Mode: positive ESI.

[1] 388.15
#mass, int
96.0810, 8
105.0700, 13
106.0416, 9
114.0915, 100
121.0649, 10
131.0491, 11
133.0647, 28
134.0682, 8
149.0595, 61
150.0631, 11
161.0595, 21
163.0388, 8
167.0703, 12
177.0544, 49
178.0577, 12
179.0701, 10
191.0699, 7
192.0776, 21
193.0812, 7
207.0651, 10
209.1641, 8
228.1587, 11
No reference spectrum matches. No confident formula. Fragments with one fitting formula: 121.0649 C8H9O+, 114.0915 C6H12NO+, 105.0700 C8H9+, 96.0810 C6H10N+. Eluted at 2.6 min.

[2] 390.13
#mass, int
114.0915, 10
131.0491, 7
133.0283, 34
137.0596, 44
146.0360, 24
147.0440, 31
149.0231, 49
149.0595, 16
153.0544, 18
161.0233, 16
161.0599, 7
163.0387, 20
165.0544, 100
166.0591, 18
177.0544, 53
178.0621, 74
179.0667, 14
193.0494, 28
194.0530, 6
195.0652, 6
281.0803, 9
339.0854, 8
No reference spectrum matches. No confident formula. Fragments with one fitting formula: 153.0544 C8H9O3+, 149.0231 C8H5O3+, 114.0915 C6H12NO+. Possible markers: 149.0231 (phthalate). Eluted at 2.8 min.

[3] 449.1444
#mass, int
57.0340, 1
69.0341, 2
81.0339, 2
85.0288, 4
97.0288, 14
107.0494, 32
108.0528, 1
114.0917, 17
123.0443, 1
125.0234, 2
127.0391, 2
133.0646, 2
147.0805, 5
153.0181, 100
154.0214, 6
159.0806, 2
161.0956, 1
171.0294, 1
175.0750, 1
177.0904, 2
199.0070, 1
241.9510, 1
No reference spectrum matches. No confident formula. Fragments with one fitting formula: 114.0917 C6H12NO+, 107.0494 C7H7O+, 97.0288 C5H5O2+. Eluted at 2.8 min.

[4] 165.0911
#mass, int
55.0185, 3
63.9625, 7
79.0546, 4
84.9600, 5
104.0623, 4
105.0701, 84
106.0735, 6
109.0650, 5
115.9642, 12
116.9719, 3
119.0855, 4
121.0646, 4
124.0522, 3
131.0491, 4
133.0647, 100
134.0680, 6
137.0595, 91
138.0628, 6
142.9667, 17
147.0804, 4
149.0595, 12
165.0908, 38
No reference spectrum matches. No confident formula. Fragments with one fitting formula: 109.0650 C7H9O+, 105.0701 C8H9+. Eluted at 2.7 min.

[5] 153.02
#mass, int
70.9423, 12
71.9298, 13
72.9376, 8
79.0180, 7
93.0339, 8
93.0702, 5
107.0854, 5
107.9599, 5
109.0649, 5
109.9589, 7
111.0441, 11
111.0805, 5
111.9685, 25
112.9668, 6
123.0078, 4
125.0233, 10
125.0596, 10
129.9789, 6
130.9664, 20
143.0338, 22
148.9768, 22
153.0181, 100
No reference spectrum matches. No confident formula. Fragments with one fitting formula: 125.0233 C6H5O3+, 93.0339 C6H5O+, 79.0180 C5H3O+. Eluted at 2.8 min.

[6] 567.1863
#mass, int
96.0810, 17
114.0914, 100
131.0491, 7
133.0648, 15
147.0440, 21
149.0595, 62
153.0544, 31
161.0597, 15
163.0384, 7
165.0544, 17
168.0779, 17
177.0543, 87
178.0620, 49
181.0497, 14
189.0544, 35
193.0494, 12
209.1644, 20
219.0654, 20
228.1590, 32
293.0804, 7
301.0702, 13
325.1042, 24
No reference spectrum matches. No confident formula. Fragments with one fitting formula: 153.0544 C8H9O3+, 114.0914 C6H12NO+, 96.0810 C6H10N+. Eluted at 2.8 min.

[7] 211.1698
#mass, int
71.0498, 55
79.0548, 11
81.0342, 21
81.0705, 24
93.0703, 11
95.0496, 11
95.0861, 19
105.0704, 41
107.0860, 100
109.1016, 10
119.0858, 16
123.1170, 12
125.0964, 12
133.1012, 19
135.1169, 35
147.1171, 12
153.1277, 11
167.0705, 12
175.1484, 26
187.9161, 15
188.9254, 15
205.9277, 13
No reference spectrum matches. No confident formula. Fragments with one fitting formula: 153.1277 C10H17O+, 135.1169 C10H15+, 125.0964 C8H13O+, 123.1170 C9H15+, 109.1016 C8H13+, 107.0860 C8H11+, 95.0861 C7H11+, 95.0496 C6H7O+, 93.0703 C7H9+, 81.0705 C6H9+, 79.0548 C6H7+, 71.0498 C4H7O+. Eluted at 2.7 min.

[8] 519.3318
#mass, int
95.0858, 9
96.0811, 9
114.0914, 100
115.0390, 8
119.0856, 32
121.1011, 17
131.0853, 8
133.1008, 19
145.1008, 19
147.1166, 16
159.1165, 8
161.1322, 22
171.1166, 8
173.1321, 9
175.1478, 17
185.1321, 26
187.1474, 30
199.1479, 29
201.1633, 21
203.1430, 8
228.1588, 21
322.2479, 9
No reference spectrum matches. No confident formula. Fragments with one fitting formula: 171.1166 C13H15+, 161.1322 C12H17+, 147.1166 C11H15+, 131.0853 C10H11+, 119.0856 C9H11+, 115.0390 C5H7O3+, 114.0914 C6H12NO+, 96.0811 C6H10N+, 95.0858 C7H11+. Eluted at 2.9 min.

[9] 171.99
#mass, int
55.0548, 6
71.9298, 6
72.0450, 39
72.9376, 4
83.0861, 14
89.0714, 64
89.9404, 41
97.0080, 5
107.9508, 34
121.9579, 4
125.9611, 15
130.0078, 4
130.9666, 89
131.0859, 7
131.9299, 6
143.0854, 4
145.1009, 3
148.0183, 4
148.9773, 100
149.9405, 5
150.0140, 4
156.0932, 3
Reads as inorganic or metal-containing ion. Eluted at 2.7 min.

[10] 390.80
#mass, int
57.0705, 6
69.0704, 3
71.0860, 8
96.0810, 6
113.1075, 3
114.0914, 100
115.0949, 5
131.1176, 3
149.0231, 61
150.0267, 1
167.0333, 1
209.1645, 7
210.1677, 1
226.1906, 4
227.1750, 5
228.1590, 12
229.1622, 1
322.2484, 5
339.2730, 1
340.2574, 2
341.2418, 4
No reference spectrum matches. No confident formula. Fragments with one fitting formula: 149.0231 C8H5O3+, 114.0914 C6H12NO+, 96.0810 C6H10N+, 71.0860 C5H11+. Possible markers: 149.0231 (phthalate). Eluted at 2.7 min.

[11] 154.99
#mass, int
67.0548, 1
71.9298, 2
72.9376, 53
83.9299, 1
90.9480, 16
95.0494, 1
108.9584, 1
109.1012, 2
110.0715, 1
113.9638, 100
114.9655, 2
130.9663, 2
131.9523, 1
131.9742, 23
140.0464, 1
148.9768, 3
Reads as inorganic or metal-containing ion. Eluted at 2.7 min.

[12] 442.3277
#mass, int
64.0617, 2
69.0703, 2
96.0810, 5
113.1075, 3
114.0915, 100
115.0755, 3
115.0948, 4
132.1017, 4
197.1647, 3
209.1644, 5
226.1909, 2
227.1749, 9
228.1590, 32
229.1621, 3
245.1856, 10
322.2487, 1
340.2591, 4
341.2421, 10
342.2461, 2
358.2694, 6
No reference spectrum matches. No confident formula. Fragments with one fitting formula: 114.0915 C6H12NO+. Eluted at 2.7 min.

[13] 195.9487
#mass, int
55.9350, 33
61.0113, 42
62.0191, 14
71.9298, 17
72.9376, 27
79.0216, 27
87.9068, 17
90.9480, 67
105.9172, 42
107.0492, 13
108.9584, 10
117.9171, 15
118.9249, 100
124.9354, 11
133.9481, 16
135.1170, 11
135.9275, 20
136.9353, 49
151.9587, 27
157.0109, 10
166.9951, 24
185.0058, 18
Reads as inorganic or metal-containing ion. Eluted at 2.8 min.

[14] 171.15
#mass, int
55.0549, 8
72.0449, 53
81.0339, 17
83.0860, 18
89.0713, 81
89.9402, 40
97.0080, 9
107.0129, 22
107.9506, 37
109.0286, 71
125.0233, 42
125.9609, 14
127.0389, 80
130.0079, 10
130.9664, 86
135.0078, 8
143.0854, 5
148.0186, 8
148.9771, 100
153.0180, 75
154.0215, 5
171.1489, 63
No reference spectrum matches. No confident formula. Fragments with one fitting formula: 89.0713 C3H9N2O+, 83.0860 C6H11+, 72.0449 C3H6NO+. Eluted at 2.8 min.

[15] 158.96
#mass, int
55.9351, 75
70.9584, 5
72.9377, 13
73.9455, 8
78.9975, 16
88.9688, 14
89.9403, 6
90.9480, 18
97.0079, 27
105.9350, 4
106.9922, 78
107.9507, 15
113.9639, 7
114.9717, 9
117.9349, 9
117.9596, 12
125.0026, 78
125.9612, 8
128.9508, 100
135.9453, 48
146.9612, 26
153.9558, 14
Reads as inorganic or metal-containing ion. Eluted at 2.7 min.

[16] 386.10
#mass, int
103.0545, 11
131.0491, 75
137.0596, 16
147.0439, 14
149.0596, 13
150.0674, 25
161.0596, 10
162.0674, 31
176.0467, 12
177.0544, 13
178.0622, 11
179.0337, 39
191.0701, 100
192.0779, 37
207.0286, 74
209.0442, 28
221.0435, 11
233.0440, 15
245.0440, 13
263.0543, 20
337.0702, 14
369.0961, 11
Reads as calcium adduct ion (CaC14H22N2O8+). Eluted at 2.9 min.

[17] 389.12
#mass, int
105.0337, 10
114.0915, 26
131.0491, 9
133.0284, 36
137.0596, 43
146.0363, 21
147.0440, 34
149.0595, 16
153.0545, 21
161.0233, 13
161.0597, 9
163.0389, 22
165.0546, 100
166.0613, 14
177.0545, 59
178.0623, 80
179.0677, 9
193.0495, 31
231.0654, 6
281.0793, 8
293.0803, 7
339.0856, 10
Reads as calcium adduct ion (CaC11H27NO11+). Eluted at 2.7 min.

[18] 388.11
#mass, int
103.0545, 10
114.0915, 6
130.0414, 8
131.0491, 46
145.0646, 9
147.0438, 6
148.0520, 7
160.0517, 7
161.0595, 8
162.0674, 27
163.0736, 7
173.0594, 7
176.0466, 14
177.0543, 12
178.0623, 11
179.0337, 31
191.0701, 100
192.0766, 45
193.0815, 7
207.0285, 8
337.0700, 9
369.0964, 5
Ion formula probably C20H19O8+. What was isolated is the M+1 isotope of that ion. Eluted at 2.8 min.

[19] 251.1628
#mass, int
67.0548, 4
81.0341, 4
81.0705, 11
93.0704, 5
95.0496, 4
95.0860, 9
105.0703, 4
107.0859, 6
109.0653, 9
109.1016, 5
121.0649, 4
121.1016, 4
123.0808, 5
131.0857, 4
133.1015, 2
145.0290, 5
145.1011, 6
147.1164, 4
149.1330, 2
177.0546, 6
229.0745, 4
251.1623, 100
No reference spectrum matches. No confident formula. Fragments with one fitting formula: 149.1330 C11H17+, 145.1011 C11H13+, 133.1015 C10H13+, 131.0857 C10H11+, 123.0808 C8H11O+, 121.0649 C8H9O+, 109.1016 C8H13+, 109.0653 C7H9O+, 107.0859 C8H11+, 105.0703 C8H9+, 95.0860 C7H11+, 95.0496 C6H7O+, 93.0704 C7H9+, 81.0705 C6H9+, 81.0341 C5H5O+, 67.0548 C5H7+. Eluted at 2.7 min.

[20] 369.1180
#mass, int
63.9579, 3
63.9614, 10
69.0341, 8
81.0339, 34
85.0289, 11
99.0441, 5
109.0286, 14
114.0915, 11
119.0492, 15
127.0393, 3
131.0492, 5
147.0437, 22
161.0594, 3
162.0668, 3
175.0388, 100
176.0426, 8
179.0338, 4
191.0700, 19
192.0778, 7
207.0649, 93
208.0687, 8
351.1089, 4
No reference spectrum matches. No confident formula. Fragments with one fitting formula: 114.0915 C6H12NO+, 109.0286 C6H5O2+, 85.0289 C4H5O2+, 81.0339 C5H5O+, 69.0341 C4H5O+. Eluted at 2.9 min.

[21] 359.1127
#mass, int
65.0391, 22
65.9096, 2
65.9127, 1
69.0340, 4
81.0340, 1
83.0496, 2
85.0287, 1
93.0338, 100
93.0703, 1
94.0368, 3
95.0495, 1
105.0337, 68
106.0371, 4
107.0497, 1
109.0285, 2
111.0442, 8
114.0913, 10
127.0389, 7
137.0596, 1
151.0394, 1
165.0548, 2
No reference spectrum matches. No confident formula. Fragments with one fitting formula: 127.0389 C6H7O3+, 114.0913 C6H12NO+, 111.0442 C6H7O2+, 93.0338 C6H5O+, 65.0391 C5H5+. Eluted at 2.7 min.

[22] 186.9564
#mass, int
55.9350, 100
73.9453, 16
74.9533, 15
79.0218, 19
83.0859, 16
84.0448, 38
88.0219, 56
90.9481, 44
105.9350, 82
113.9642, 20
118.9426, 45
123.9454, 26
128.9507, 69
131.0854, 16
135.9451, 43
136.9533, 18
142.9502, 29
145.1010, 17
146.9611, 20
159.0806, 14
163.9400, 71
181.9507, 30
Reads as inorganic or metal-containing ion. Eluted at 2.8 min.

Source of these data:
Sample origin: Euphorbiaceae
Acquired on: Q-Exactive Plus
Preparation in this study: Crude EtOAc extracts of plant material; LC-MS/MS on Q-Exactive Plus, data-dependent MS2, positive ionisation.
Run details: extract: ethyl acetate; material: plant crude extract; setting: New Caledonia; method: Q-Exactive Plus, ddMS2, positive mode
Dataset: New Caledonian Euphorbiaceae part2
Repository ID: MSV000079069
